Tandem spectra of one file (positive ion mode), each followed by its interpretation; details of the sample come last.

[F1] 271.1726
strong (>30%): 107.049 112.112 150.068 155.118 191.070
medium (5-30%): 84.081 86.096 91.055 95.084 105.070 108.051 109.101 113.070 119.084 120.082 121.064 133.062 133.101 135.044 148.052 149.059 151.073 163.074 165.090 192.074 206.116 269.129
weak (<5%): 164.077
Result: Fragments with one fitting formula: 112.112 C7H14N+, 86.096 C5H12N+, 84.081 C5H10N+. Possible markers: 84.081 (lysine or pipecolate immonium). Observed at 3.1 min.

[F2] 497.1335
strong (>30%): 130.049 [C5H8NO3+] 148.039 [C8H6NO2+] 172.060 [C7H10NO4+] 247.073 275.069 495.297
medium (5-30%): 76.022 [C2H6NS+] 84.044 [C4H6NO+] 86.096 [C5H12N+] 101.071 [C4H9N2O+] 110.070 [C5H8N3+] 120.080 [C8H10N+] 129.101 [C6H13N2O+] 142.032 [C6H8NOS+] 143.028 162.022 [C5H8NO3S+] 170.027 [C7H8NO2S+] 173.062 173.127 [C8H17N2O2+] 179.048 189.032 201.123 [C9H17N2O3+] 229.063 233.060 245.059 276.073 466.271 478.266
Result: Best ion formula, uncertain: C20H25N4O9S+. Observed at 3.1 min.

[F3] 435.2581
strong (>30%): 70.066 [C4H8N+] 86.096 [C5H12N+] 110.071 [C5H8N3+] 120.080 [C8H10N+] 129.102 [C6H13N2O+] 136.075 [C8H10NO+] 201.122 [C9H17N2O3+]
medium (5-30%): 72.080 [C4H10N+] 84.081 [C5H10N+] 116.070 [C5H10NO2+] 130.086 [C6H12NO2+] 143.117 [C7H15N2O+] 147.112 [C6H15N2O2+] 159.092 [C10H11N2+] 166.086 [C9H12NO2+] 173.130 [C8H17N2O2+] 175.118 [C6H15N4O2+] 177.052 181.095 [C9H13N2O2+] 185.163 [C10H21N2O+] 187.070 [C7H11N2O4+] 199.108 [C9H15N2O3+] 207.116 [C16H15+] 213.124 [C10H17N2O3+] 215.138 [C10H19N2O3+] 221.102 [C10H13N4O2+] 227.100 [C10H15N2O4+] 318.181 [C17H24N3O3+]
Result: Best ion formula, uncertain: C22H35N4O5+. The call may need more than this one scan. Observed at 3.1 min.

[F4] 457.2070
strong (>30%): 84.080 [C5H10N+] 86.097 [C5H12N+] 110.071 [C5H8N3+] 120.081 [C8H10N+] 129.102 [C6H13N2O+] 136.075 [C8H10NO+] 201.123 [C9H17N2O3+] 229.154 [C11H21N2O3+] 246.125 247.108 [C13H15N2O3+]
medium (5-30%): 70.067 [C4H8N+] 72.081 [C4H10N+] 84.044 [C4H6NO+] 116.069 155.082 [C7H11N2O2+] 166.086 [C9H12NO2+] 171.113 [C8H15N2O2+] 183.113 [C9H15N2O2+] 185.165 [C10H21N2O+] 197.126 202.085 [C12H12NO2+] 219.110 225.088 228.133 [C10H18N3O3+] 249.159 [C14H21N2O2+] 260.197 323.088 [C19H15O5+] 422.162
Result: [M+H]+ of C23H28N4O6; probably Gln-Tyr-Phe, NC(=O)CCC(N)C(=O)NC(Cc1ccc(O)cc1)C(=O)NC(Cc1ccccc1)C(=O)O or a near isomer. Likely class: Polypeptides. A better scan would help confirm this. Observed at 3.1 min.
Ranked candidates for C23H28N4O6 [M+H]+: Gln-Tyr-Phe, NC(=O)CCC(N)C(=O)NC(Cc1ccc(O)cc1)C(=O)NC(Cc1ccccc1)C(=O)O 0.73; other 0.27

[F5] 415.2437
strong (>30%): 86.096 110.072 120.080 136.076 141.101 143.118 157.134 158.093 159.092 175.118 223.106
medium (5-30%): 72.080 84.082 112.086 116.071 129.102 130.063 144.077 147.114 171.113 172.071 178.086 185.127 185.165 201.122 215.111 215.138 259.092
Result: Fragments with one fitting formula: 116.071 C5H10NO2+, 86.096 C5H12N+, 84.082 C5H10N+, 72.080 C4H10N+. Possible markers: 86.096 (leucine or isoleucine immonium), 84.082 (lysine or pipecolate immonium). Ranked ion formulas (unconfirmed): C20H35N2O7+ 0.13. Observed at 3.2 min.

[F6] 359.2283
strong (>30%): 86.096 [C5H12N+] 141.102 [C7H13N2O+] 155.117 [C8H15N2O+] 183.111 [C9H15N2O2+] 200.138 [C9H18N3O2+]
medium (5-30%): 70.065 [C4H8N+] 84.081 [C5H10N+] 87.055 [C3H7N2O+] 87.100 98.024 [C4H4NO2+] 110.024 [C5H4NO2+] 110.071 [C5H8N3+] 113.107 [C6H13N2+] 120.081 [C8H10N+] 132.101 [C6H14NO2+] 136.078 138.090 [C8H12NO+] 140.106 [C8H14NO+] 156.101 [C8H14NO2+] 166.086 [C9H12NO2+] 171.112 [C8H15N2O2+] 172.114 184.116 187.106 [C8H15N2O3+] 201.123 [C9H17N2O3+] 245.186 [C12H25N2O3+] 263.136 325.176
Result: C16H31N4O5+; most likely C16H30N4O5 as [M+H]+. No structure assigned. Likely class: Polypeptides. Observed at 3.2 min.
Ranked candidates for C16H30N4O5 [M+H]+: Asn-Leu-Leu, CC(C)CC(NC(=O)C(CC(C)C)NC(=O)C(N)CC(N)=O)C(=O)O 0.30; other 0.70

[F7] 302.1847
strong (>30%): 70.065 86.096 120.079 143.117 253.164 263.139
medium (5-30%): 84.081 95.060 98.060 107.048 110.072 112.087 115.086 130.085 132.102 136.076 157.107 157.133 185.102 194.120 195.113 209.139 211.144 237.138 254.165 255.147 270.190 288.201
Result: Fragments with one fitting formula: 115.086 C5H11N2O+, 86.096 C5H12N+, 84.081 C5H10N+, 70.065 C4H8N+. Possible markers: 86.096 (leucine or isoleucine immonium), 70.065 (proline immonium). Observed at 3.2 min.

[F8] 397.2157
strong (>30%): 120.080 [C8H10N+] 136.075 [C8H10NO+] 157.133 [C8H17N2O+] 175.118 253.165
medium (5-30%): 70.065 [C4H8N+] 72.081 [C4H10N+] 84.080 [C5H10N+] 86.097 [C5H12N+] 102.054 [C4H8NO2+] 110.072 112.086 115.085 [C5H11N2O+] 116.069 [C5H10NO2+] 121.083 130.061 143.117 [C7H15N2O+] 158.092 171.114 [C8H15N2O2+] 183.112 [C9H15N2O2+] 185.103 201.123 [C9H17N2O3+] 217.134 [C13H17N2O+] 245.124 262.150 341.224 [C21H29N2O2+ loss of C2O2] 360.158 361.220
Result: Best ion formula, uncertain: C23H29N2O4+. The call may need more than this one scan. Observed at 3.2 min.

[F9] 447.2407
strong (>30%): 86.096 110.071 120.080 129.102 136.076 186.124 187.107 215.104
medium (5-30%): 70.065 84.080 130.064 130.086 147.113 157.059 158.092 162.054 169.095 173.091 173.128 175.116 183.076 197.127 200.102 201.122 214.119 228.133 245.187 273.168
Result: Fragments with one fitting formula: 86.096 C5H12N+, 84.080 C5H10N+, 70.065 C4H8N+. Possible markers: 86.096 (leucine or isoleucine immonium), 84.080 (lysine or pipecolate immonium), 70.065 (proline immonium). Observed at 3.3 min.

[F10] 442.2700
strong (>30%): 206.117 [C12H16NO2+]
medium (5-30%): 107.049 [C7H7O+] 205.133 [C12H17N2O+] 207.120 220.132 [C13H18NO2+] 276.206 [C16H26N3O+] 277.191 294.216 [C16H28N3O2+] 425.243 [C25H33N2O4+ loss of NH3] 442.269 [C25H36N3O4+ precursor]
weak (<5%): 72.081 [C4H10N+] 149.059 [C9H9O2+] 223.142 [C12H19N2O2+]
Result: C25H36N3O4+; most likely C25H35N3O4 as [M+H]+. No structure assigned. Observed at 3.3 min.
Ranked candidates for C25H35N3O4 [M+H]+: NCCCCN(CCCNC(=O)CCc1ccc(O)cc1)C(=O)CCc1ccc(O)cc1 (in silico) 0.11; O=C(CCc1ccc(O)cc1)NCCCCNCCCNC(=O)CCc1ccc(O)cc1 (in silico) 0.05; other 0.84

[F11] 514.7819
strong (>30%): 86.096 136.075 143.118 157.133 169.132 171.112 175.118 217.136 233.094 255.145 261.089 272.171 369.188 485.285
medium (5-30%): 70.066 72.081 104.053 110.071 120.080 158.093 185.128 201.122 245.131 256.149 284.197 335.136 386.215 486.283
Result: Fragments with one fitting formula: 86.096 C5H12N+, 72.081 C4H10N+, 70.066 C4H8N+. Possible markers: 86.096 (leucine or isoleucine immonium), 70.066 (proline immonium). Observed at 3.3 min.

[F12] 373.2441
strong (>30%): 86.097 [C5H12N+] 120.080 [C8H10N+] 157.133 [C8H17N2O+]
medium (5-30%): 70.065 [C4H8N+] 84.081 [C5H10N+] 87.099 110.071 [C5H8N3+] 116.069 129.102 [C6H13N2O+] 132.101 [C6H14NO2+] 143.117 [C7H15N2O+] 158.095 [C11H12N+] 159.091 [C10H11N2+] 189.123 [C8H17N2O3+] 197.128 [C10H17N2O2+] 215.139 [C10H19N2O3+] 225.121 233.163 [C14H21N2O+] 242.150 [C11H20N3O3+] 243.133 [C11H19N2O4+] 315.170
weak (<5%): 84.044 [C4H6NO+] 102.054 [C4H8NO2+] 130.090 136.078 171.113 [C8H15N2O2+] 185.129 [C9H17N2O2+] 188.070 [C11H10NO2+]
Result: C17H33N4O5+; most likely C17H32N4O5 as [M+H]+. No structure assigned. A better scan would help confirm this. Observed at 3.3 min.

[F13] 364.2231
strong (>30%): 86.097 [C5H12N+] 110.071 [C5H8N3+] 120.080 [C8H10N+] 158.099 166.085 [C9H12NO2+] 203.120
medium (5-30%): 72.082 [C4H10N+] 84.079 [C5H10N+] 104.053 129.101 [C6H13N2O+] 130.066 [C9H8N+] 130.087 [C6H12NO2+] 132.080 [C9H10N+] 136.075 [C8H10NO+] 147.111 [C6H15N2O2+] 159.096 162.092 [C10H12NO+] 171.114 171.149 [C9H19N2O+] 173.128 [C8H17N2O2+] 178.136 195.088 197.132 [C15H17+] 201.123 [C9H17N2O3+] 207.111 [C11H15N2O2+] 253.122 [C17H17O2+] 346.222 362.230
Result: C19H30N3O4+; most likely C19H29N3O4 as [M+H]+. No structure assigned. Likely class: Polypeptides. Observed at 3.3 min.

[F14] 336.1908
strong (>30%): 110.070 [C5H8N3+] 120.080 [C8H10N+] 175.122 [C11H15N2+]
medium (5-30%): 70.065 [C4H8N+] 72.082 [C4H10N+] 84.080 [C5H10N+] 86.095 [C5H12N+] 107.050 [C7H7O+] 112.085 [C5H10N3+] 116.070 [C5H10NO2+] 121.083 129.068 129.101 [C6H13N2O+] 130.085 [C6H12NO2+] 133.101 [C10H13+] 136.078 143.118 [C7H15N2O+] 147.106 161.103 166.086 [C9H12NO2+] 170.058 [C11H8NO+] 177.102 [C10H13N2O+] 185.098 206.116 [C12H16NO2+] 223.102 239.146 274.192 [C16H24N3O+ loss of CH2O3] 320.194
Result: [M+H]+ of C17H25N3O4; a weak lead is Leu-Gly-Phe, CC(C)CC(N)C(=O)NCC(=O)NC(Cc1ccccc1)C(=O)O or something close to it. Observed at 3.3 min.
Ranked candidates for C17H25N3O4 [M+H]+: Leu-Gly-Phe, CC(C)CC(N)C(=O)NCC(=O)NC(Cc1ccccc1)C(=O)O 0.34; Gly-Leu-Phe, CC(C)CC(NC(=O)CN)C(=O)NC(Cc1ccccc1)C(=O)O 0.13; other 0.53

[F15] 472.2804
strong (>30%): 86.096 [C5H12N+] 206.117 [C12H16NO2+] 236.128 [C13H18NO3+] 472.278 [C26H38N3O5+ precursor]
medium (5-30%): 70.065 [C4H8N+] 84.081 [C5H10N+] 107.049 [C7H7O+] 110.071 [C5H8N3+] 116.071 [C5H10NO2+] 120.080 [C8H10N+] 129.101 [C6H13N2O+] 130.086 [C6H12NO2+] 136.076 [C8H10NO+] 137.059 [C8H9O2+] 143.118 [C7H15N2O+] 173.091 [C7H13N2O3+] 197.130 201.122 [C9H17N2O3+] 205.131 [C12H17N2O+] 207.118 213.126 [C15H17O+] 229.153 [C11H21N2O3+] 235.143 [C13H19N2O2+] 237.132 277.193 294.219 307.199 [C17H27N2O3+] 455.258 [C26H35N2O5+ loss of NH3]
Result: C26H38N3O5+; most likely C26H37N3O5 as [M+H]+. No structure assigned. Observed at 3.4 min.

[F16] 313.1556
strong (>30%): 120.080 [C8H10N+]
medium (5-30%): 86.097 [C5H12N+] 91.054 [C7H7+] 93.070 [C7H9+] 103.054 [C8H7+] 107.049 [C7H7O+] 109.066 [C7H9O+] 110.070 116.071 [C5H10NO2+] 119.048 [C8H7O+] 121.083 129.103 [C6H13N2O+] 139.048 [C6H7N2O2+] 140.070 [C7H10NO2+] 145.099 [C11H13+] 161.096 [C11H13O+] 225.090 [C15H13O2+ loss of C3H8N2O] 249.089 [C17H13O2+ loss of CH8N2O] 249.161 253.085 [C16H13O3+ loss of C2H8N2] 253.152 267.100 [C17H15O3+ loss of CH6N2] 295.094 311.144 311.188
weak (<5%): 197.129 [C10H17N2O2+] 268.104 280.146
Result: C18H21N2O3+; most likely C18H20N2O3 as [M+H]+. No structure assigned. Likely class: Carboxylic acids and derivatives. Observed at 3.4 min.
Ranked candidates for C18H20N2O3 [M+H]+: Phe-Phe, NC(Cc1ccccc1)C(=O)NC(Cc1ccccc1)C(=O)O 0.38; other 0.62

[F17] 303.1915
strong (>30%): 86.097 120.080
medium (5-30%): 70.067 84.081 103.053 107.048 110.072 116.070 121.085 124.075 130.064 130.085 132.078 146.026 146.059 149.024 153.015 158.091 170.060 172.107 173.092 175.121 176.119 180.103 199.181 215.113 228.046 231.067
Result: Fragments with one fitting formula: 116.070 C5H10NO2+, 86.097 C5H12N+, 84.081 C5H10N+, 70.067 C4H8N+. Possible markers: 86.097 (leucine or isoleucine immonium), 84.081 (lysine or pipecolate immonium), 70.067 (proline immonium). Observed at 3.4 min.

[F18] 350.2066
strong (>30%): 86.096 [C5H12N+] 110.070 [C5H8N3+] 120.081 [C8H10N+] 157.133 [C8H17N2O+] 166.086 [C9H12NO2+]
medium (5-30%): 84.080 [C5H10N+] 107.051 119.084 [C9H11+] 123.043 [C7H7O2+] 125.092 129.103 [C6H13N2O+] 130.063 132.080 [C9H10N+] 144.081 [C10H10N+] 146.095 [C10H12N+] 149.058 159.088 162.055 [C9H8NO2+] 173.094 175.122 [C11H15N2+] 185.129 [C9H17N2O2+] 193.121 [C12H17O2+] 195.092 206.126 207.114 228.046 238.070 239.076
Result: Best ion formula, uncertain: C18H28N3O4+. Observed at 3.4 min.
Ranked candidates for C18H27N3O4 [M+H]+: Leu-Ala-Phe, CC(C)CC(N)C(=O)NC(C)C(=O)NC(Cc1ccccc1)C(=O)O 0.21; Ala-Leu-Phe, CC(C)CC(NC(=O)C(C)N)C(=O)NC(Cc1ccccc1)C(=O)O 0.10; Ile-Ala-Phe, CCC(C)C(N)C(=O)NC(C)C(=O)NC(Cc1ccccc1)C(=O)O 0.07; Ala-Ile-Phe, CCC(C)C(NC(=O)C(C)N)C(=O)NC(Cc1ccccc1)C(=O)O 0.05; other 0.57

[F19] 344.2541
strong (>30%): 72.082 [C4H10N+] 86.096 [C5H12N+] 120.079 [C8H10N+] 185.163 [C10H21N2O+]
medium (5-30%): 84.044 [C4H6NO+] 84.081 [C5H10N+] 85.028 [C4H5O2+] 93.069 [C7H9+] 94.066 [C6H8N+] 109.102 [C8H13+] 110.069 [C5H8N3+] 119.085 [C9H11+] 128.106 [C7H14NO+] 129.103 [C6H13N2O+] 130.086 [C6H12NO2+] 132.099 137.096 [C9H13O+] 147.078 147.114 [C6H15N2O2+] 148.074 [C9H10NO+] 155.082 [C7H11N2O2+] 165.088 [C5H13N2O4+] 173.128 [C8H17N2O2+] 189.100 [C11H13N2O+] 201.122 [C9H17N2O3+] 213.159 [C11H21N2O2+] 239.128 245.186 [C12H25N2O3+ loss of C5H9NO]
Result: Best ion formula, uncertain: C17H34N3O4+. Observed at 3.4 min.
Ranked candidates for C17H33N3O4 [M+H]+: Leu-Val-Ile, CCC(C)C(NC(=O)C(NC(=O)C(N)CC(C)C)C(C)C)C(=O)O 0.13; Ile-Val-Leu, CCC(C)C(N)C(=O)NC(C(=O)NC(CC(C)C)C(=O)O)C(C)C 0.07; Val-Ile-Ile, CCC(C)C(NC(=O)C(NC(=O)C(N)C(C)C)C(C)CC)C(=O)O 0.05; CCCC(N)C(=O)NC(C(=O)NC(C(=O)O)C(C)CC)C(C)CC (in silico) 0.03; other 0.72

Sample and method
Organism or sample type: Mus musculus
Acquired on: maXis
Preparation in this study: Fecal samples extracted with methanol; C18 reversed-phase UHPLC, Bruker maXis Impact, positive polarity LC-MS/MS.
Material: feces
Extract: methanol
Method: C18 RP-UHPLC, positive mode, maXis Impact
Study: SEED Mouse Fecal
